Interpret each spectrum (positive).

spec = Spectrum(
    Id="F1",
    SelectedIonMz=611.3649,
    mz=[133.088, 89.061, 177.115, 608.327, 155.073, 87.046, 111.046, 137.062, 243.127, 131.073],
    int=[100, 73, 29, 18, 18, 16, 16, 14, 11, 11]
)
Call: Low-mass fragments fit 111.046 C6H7O2+. No formula scored well. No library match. Eluted at 4.4 min.

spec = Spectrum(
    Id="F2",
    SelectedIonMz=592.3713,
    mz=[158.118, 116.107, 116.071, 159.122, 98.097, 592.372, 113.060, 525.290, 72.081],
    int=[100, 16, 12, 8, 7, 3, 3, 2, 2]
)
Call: Candidate ion formulas, none certain: C29H54NO11+ (82% of fragment height); C30H58NO6S2+ (90% of fragment height). If right, neutral C29H53NO11, [M+H]+. Under C29H54NO11+: assigned ions: 158.118 C8H16NO2+, 116.107 C6H14NO+, 116.071 C5H10NO2+, 98.097 C6H12N+. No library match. Eluted at 3.7 min.

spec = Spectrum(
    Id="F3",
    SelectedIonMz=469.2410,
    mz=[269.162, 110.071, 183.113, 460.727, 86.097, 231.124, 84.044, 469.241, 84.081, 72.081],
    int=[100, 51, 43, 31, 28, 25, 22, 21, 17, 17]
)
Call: Tentative composition C20H33N6O7+. This spectrum alone may not be enough to confirm it. Confidence 0.59. Eluted at 3.0 min.
Peak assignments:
- 72.081 C4H10N+
- 84.044 C4H6NO+
- 84.081 C5H10N+
- 86.097 C5H12N+
- 110.071 C5H8N3+
- 183.113 C9H15N2O2+
- 469.241 C20H33N6O7+ (precursor)

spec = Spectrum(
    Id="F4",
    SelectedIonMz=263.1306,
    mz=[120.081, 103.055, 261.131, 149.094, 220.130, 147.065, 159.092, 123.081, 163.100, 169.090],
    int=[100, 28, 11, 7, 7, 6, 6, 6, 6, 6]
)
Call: Low-mass fragments fit 120.081 C8H10N+, 103.055 C8H7+. No formula scored well. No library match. Eluted at 1.7 min.

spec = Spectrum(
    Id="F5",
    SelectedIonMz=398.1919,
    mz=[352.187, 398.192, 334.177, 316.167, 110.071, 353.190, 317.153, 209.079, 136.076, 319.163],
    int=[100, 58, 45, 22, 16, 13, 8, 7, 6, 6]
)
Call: Tentative composition C18H28N3O7+. Confidence 0.64. Eluted at 3.0 min.
Peak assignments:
- 110.071 C5H8N3+
- 136.076 C8H10NO+
- 316.167 C17H22N3O3+ (loss of CH6O4)
- 334.177 C17H24N3O4+ (loss of CH2O2 + H2O)
- 352.187 C17H26N3O5+ (loss of CH2O2)
- 398.192 C18H28N3O7+ (precursor)

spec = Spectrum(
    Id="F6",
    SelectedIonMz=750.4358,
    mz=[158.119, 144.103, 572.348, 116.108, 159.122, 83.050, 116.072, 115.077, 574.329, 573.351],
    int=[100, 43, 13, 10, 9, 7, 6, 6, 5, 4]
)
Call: Low-mass fragments fit 158.119 C8H16NO2+, 144.103 C7H14NO2+, 116.108 C6H14NO+, 116.072 C5H10NO2+, 115.077 C6H11O2+, 83.050 C5H7O+. No formula scored well. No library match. Eluted at 4.1 min.

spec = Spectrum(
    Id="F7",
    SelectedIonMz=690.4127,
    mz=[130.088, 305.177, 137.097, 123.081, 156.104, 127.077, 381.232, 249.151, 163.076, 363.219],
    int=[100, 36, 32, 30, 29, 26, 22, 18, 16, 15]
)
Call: C34H60NO13+; most likely C34H59NO13 as [M+H]+. No structure assigned. Confidence 0.89. Eluted at 4.1 min.
Peak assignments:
- 127.077 C7H11O2+
- 130.088 C6H12NO2+
- 137.097 C9H13O+
- 163.076 C10H11O2+
- 249.151 C15H21O3+
- 305.177 C18H25O4+
- 363.219 C21H31O5+

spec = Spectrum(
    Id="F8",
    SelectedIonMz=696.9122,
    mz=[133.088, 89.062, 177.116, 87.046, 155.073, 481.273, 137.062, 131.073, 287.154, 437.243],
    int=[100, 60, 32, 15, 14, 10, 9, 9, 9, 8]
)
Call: No formula scored well. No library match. Eluted at 4.5 min.

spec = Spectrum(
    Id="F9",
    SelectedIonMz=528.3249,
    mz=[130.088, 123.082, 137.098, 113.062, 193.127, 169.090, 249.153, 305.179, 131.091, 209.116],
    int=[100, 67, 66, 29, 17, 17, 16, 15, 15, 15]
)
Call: Low-mass fragments fit 137.098 C9H13O+. No formula scored well. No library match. Eluted at 4.3 min.

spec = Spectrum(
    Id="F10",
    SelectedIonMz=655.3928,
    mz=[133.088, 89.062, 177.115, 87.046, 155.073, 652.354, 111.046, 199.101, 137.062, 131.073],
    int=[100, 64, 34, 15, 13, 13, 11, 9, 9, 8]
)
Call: Low-mass fragments fit 111.046 C6H7O2+, 87.046 C4H7O2+. No formula scored well. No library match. Eluted at 4.5 min.

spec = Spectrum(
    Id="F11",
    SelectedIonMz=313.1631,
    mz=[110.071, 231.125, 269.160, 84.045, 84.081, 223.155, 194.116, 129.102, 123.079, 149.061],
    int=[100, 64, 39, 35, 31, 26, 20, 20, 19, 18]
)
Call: Low-mass fragments fit 84.081 C5H10N+, 84.045 C4H6NO+. No formula scored well. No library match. Eluted at 3.1 min.

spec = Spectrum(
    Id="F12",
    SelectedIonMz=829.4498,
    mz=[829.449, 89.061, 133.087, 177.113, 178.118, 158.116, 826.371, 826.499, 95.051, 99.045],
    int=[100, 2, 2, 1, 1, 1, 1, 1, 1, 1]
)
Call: Low-mass fragments fit 99.045 C5H7O2+, 89.061 C4H9O2+. No formula scored well. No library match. Eluted at 4.2 min.

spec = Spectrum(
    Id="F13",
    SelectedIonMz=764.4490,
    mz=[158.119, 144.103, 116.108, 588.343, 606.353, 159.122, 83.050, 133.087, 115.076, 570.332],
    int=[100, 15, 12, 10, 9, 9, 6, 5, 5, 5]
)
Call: Low-mass fragments fit 158.119 C8H16NO2+, 144.103 C7H14NO2+, 116.108 C6H14NO+, 83.050 C5H7O+. No formula scored well. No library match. Eluted at 4.1 min.

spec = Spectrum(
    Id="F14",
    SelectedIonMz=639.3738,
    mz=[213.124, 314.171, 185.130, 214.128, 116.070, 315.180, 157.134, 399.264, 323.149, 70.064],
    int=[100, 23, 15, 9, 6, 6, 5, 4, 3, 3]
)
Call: C30H51N6O9+; most likely C30H50N6O9 as [M+H]+. No structure assigned. Class: Polypeptides. Confidence 0.84. Eluted at 3.6 min.
Peak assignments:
- 116.070 C5H10NO2+
- 157.134 C8H17N2O+
- 185.130 C9H17N2O2+
- 213.124 C10H17N2O3+
- 314.171 C14H24N3O5+

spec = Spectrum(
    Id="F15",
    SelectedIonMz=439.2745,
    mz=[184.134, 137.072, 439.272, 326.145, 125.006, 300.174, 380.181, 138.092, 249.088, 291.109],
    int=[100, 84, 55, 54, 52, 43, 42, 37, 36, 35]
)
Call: No formula scored well. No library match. Eluted at 3.4 min.

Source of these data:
Sample origin: Homo sapiens
Acquired on: maXis
Preparation in this study: Dry fecal swabs extracted with 90% ethanol, resuspended in 50% methanol; internal standards sulfonamides; C18 reverse-phase UHPLC, Bruker maXis Impact HD, positive ESI.
Extract: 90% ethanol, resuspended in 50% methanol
Material: feces (swab extract)
Method: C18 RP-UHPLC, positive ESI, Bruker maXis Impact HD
Study: feeding study
Repository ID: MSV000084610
